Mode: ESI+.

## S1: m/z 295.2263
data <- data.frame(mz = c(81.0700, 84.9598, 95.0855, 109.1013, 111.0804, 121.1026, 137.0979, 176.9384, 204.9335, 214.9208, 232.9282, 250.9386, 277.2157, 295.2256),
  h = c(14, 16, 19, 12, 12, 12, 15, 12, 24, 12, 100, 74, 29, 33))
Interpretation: Ion formula probably C18H31O3+. Some main peaks are unassigned, so the spectrum may be mixed. RT 4.4 min.

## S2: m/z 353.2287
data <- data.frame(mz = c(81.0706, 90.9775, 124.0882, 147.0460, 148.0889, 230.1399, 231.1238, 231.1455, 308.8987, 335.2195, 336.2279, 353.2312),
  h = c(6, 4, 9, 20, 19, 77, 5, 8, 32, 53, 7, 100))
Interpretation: Ion formula probably C18H34NaO5+. RT 4.4 min.

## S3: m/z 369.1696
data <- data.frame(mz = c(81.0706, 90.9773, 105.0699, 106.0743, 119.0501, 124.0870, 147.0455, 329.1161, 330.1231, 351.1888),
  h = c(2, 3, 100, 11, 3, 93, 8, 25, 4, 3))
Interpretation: Ion formula probably C22H25O5+. This ion alone may not settle the call. RT 4.4 min.

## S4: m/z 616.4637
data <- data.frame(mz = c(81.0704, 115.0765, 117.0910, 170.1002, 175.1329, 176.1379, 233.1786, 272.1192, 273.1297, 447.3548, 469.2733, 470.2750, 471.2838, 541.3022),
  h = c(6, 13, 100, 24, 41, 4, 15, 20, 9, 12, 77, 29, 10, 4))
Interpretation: [M+NH4]+ of C30H62O11, probably PPG (10), CC(O)COC(C)COC(C)COC(C)COC(C)COC(C)COC(C)COC(C)COC(C)COC(C)CO. RT 4.5 min.

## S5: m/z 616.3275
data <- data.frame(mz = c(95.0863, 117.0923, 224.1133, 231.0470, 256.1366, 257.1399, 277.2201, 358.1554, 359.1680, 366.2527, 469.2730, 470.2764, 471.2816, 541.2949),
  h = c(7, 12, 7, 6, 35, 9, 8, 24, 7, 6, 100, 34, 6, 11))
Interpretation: Mass differences fit C2H5NO2 to 541.2949. Small ions: 95.0863 C7H11+. No formula scored well. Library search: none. RT 4.5 min.

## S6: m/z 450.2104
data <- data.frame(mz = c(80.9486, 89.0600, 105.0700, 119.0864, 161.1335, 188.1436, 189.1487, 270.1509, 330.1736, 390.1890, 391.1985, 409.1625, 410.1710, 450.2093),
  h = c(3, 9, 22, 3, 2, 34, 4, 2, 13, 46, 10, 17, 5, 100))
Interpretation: Mass differences fit C2H4O2 to 390.1890. Small ions: 119.0864 C9H11+, 105.0700 C8H9+, 89.0600 C4H9O2+. No formula scored well. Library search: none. RT 4.5 min.

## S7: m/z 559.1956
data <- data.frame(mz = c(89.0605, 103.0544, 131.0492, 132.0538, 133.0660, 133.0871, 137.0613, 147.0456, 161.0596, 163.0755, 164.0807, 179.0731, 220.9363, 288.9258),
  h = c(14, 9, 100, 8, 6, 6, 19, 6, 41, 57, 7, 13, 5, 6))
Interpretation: Small ions: 103.0544 C8H7+, 89.0605 C4H9O2+. No formula scored well. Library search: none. RT 4.5 min.

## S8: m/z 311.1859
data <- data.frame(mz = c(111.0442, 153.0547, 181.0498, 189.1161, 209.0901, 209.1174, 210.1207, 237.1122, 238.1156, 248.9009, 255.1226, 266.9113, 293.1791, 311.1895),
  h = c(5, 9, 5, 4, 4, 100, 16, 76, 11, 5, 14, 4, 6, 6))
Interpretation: Ion formula probably C17H27O5+. Confidence 0.58. RT 4.5 min.
Peaks:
  111.0442 C6H7O2+
  153.0547 C8H9O3+
  181.0498 C9H9O4+
  209.1174 C12H17O3+
  237.1122 C13H17O4+
  255.1226 C13H19O5+

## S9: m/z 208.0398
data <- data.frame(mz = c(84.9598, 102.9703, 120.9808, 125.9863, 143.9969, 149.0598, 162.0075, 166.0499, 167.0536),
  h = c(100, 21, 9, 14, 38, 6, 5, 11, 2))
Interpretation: Probably not a sample metabolite as such: calcium adduct ion, CaC7H10N3O2+. Confidence 0.80. RT 4.6 min.

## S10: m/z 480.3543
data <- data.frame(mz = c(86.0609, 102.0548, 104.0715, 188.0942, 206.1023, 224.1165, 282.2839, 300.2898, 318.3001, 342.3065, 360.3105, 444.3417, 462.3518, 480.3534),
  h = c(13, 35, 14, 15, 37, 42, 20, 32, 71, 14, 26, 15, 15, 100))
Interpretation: C24H50NO8+; most likely C24H49NO8 as [M+H]+. No structure assigned. A better scan would help confirm this. Confidence 0.90. RT 4.6 min.
Peaks:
  86.0609 C4H8NO+
  102.0548 C4H8NO2+
  104.0715 C4H10NO2+
  206.1023 C8H16NO5+
  300.2898 C18H38NO2+
  318.3001 C18H40NO3+
  360.3105 C20H42NO4+
  480.3534 C24H50NO8+ precursor

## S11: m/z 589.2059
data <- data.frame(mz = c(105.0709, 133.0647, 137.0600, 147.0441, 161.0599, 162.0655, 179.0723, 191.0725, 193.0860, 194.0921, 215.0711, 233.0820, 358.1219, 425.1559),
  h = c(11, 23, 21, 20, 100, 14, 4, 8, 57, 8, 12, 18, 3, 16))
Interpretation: Ion formula probably C31H34NaO10+. Confidence 0.58. RT 4.6 min.
Peaks:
  105.0709 C8H9+
  133.0647 C9H9O+
  137.0600 C8H9O2+
  147.0441 C9H7O2+
  161.0599 C10H9O2+
  193.0860 C11H13O3+
  215.0711 C13H11O3+
  233.0820 C13H13O4+
  425.1559 C22H26NaO7+

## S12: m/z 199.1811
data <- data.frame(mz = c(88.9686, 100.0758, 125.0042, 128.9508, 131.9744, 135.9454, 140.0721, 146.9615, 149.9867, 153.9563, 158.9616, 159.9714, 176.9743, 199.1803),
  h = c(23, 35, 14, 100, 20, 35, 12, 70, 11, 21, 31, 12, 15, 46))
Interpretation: Ion formula probably C11H23N2O+. This spectrum alone may not be enough to confirm it. Some main peaks are unassigned, so the spectrum may be mixed. RT 4.7 min.

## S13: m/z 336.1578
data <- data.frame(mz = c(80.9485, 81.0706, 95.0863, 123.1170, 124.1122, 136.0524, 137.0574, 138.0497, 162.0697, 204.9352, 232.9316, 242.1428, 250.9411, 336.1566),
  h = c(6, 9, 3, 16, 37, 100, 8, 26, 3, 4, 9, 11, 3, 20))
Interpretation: Small ions: 124.1122 C8H14N+, 123.1170 C9H15+, 81.0706 C6H9+. No formula scored well. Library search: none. RT 4.7 min.

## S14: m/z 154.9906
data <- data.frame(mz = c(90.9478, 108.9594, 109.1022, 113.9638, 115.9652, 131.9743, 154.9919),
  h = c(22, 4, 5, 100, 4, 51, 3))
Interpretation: Reads as inorganic or metal-containing ion. Confidence 0.80. RT 4.7 min.

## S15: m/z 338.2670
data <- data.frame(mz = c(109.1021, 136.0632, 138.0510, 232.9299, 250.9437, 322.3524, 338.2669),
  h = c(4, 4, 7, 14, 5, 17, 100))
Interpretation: Ion formula C18H37NNaO3+; adduct and structure open. This ion alone may not settle the call. RT 4.7 min.

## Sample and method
Organism: Zea mays with Bacillus subtilis
MS platform: Q-Exactive
Preparation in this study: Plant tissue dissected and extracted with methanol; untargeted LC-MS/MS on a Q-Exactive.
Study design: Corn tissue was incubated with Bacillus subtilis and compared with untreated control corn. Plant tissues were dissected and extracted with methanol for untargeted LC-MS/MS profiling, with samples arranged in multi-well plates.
Material: corn plant tissue
Extract: methanol
Treatment: Bacillus subtilis inoculation
Project: Corn-Bacillus Interaction V
